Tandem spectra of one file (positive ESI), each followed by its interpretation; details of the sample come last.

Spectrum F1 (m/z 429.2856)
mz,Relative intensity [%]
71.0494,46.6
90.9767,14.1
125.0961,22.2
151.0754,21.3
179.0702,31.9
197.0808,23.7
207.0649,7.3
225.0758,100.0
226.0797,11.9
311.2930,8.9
Ion C23H41O7+, likely [M+H]+ of C23H40O7; structure open. Retention time: 4.9 min.
Annotated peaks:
- m/z 311.2930 C20H39O2+
- m/z 225.0758 C11H13O5+
- m/z 207.0649 C11H11O4+
- m/z 197.0808 C10H13O4+
- m/z 179.0702 C10H11O3+
- m/z 151.0754 C9H11O2+
- m/z 125.0961 C8H13O+
- m/z 71.0494 C4H7O+

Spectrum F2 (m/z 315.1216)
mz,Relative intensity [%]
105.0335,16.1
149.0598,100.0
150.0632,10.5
[M+H]+ of C18H18O5, probably Diethylene glycol dibenzoate, O=C(OCCOCCOC(=O)c1ccccc1)c1ccccc1. Retention time: 4.9 min.
Possible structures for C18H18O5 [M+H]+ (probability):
- Diethylene glycol dibenzoate, O=C(OCCOCCOC(=O)c1ccccc1)c1ccccc1 (0.84)
- none of these (0.16)
Annotated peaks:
- m/z 149.0598 C9H9O2+ (*CCOC(=O)c1ccccc1)
- m/z 105.0335 C7H5O+ benzoyl

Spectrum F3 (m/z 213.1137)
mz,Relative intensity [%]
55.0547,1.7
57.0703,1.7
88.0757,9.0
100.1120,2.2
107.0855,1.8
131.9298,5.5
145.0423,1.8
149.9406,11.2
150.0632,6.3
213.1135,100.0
Ion formula probably C11H17O4+. Possibly formed in the source. Retention time: 4.9 min.

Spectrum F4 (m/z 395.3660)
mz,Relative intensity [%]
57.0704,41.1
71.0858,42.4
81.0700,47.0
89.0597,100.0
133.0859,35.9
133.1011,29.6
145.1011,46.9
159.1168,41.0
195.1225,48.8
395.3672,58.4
Ion formula probably C29H47+. Retention time: 4.9 min.
Annotated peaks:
- m/z 395.3672 precursor
- m/z 159.1168 C12H15+
- m/z 145.1011 C11H13+
- m/z 133.1011 C10H13+
- m/z 81.0700 C6H9+
- m/z 71.0858 C5H11+
- m/z 57.0704 C4H9+

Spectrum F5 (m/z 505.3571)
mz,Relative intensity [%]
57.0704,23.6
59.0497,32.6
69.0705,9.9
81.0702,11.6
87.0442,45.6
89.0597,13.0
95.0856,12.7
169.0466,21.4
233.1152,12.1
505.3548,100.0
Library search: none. No formula scored well. Fragments with one fitting formula: 95.0856 C7H11+, 89.0597 C4H9O2+, 87.0442 C4H7O2+, 81.0702 C6H9+, 69.0705 C5H9+, 59.0497 C3H7O+, 57.0704 C4H9+. Retention time: 4.9 min.

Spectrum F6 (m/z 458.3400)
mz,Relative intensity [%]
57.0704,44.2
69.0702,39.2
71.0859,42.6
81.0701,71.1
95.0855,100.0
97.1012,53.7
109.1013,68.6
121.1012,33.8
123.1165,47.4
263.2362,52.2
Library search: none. Ranked ion formulas (unconfirmed): C25H49NO4P+ (95% of fragment height). Fragments with one fitting formula: 123.1165 C9H15+, 121.1012 C9H13+, 109.1013 C8H13+, 97.1012 C7H13+, 95.0855 C7H11+, 81.0701 C6H9+, 71.0859 C5H11+, 69.0702 C5H9+, 57.0704 C4H9+. Retention time: 4.9 min.

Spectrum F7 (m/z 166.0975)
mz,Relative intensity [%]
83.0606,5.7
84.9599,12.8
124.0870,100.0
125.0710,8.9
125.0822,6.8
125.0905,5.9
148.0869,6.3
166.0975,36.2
Ion C8H12N3O+, likely [M+H]+ of C8H11N3O; structure open. Retention time: 4.9 min.
Possible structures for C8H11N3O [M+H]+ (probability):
- N-(2,5-dimethylpyrimidin-4-yl)acetamide, CC(=O)Nc1nc(C)ncc1C (in silico) (0.09)
- CC(=O)Nc1cnc(C)nc1C (in silico) (0.04)
- CC(=O)Nc1nc(C)cnc1C (in silico) (0.04)
- none of these (0.83)
Annotated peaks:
- m/z 166.0975 precursor
- m/z 148.0869 C8H10N3+ (H2O lost)
- m/z 125.0710 C6H9N2O+ (C2H3N lost)
- m/z 124.0870 C6H10N3+ (C2H2O lost)
- m/z 83.0606 C4H7N2+ (C4H5NO lost)

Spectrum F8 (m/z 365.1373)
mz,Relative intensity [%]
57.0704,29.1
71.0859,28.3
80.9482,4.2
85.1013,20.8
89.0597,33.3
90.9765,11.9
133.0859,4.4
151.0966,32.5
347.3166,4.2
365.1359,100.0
[M+Na]+ of C20H22O5; best candidate, uncertain: Di(propylene glycol) dibenzoate, CC(COCC(C)OC(=O)c1ccccc1)OC(=O)c1ccccc1. This ion alone may not settle the call. Retention time: 4.9 min.
Annotated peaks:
- m/z 365.1359 precursor
- m/z 151.0966 C6H15O4+
- m/z 85.1013 C6H13+
- m/z 71.0859 C5H11+
- m/z 57.0704 C4H9+

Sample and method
Instrument: Q Exactive
This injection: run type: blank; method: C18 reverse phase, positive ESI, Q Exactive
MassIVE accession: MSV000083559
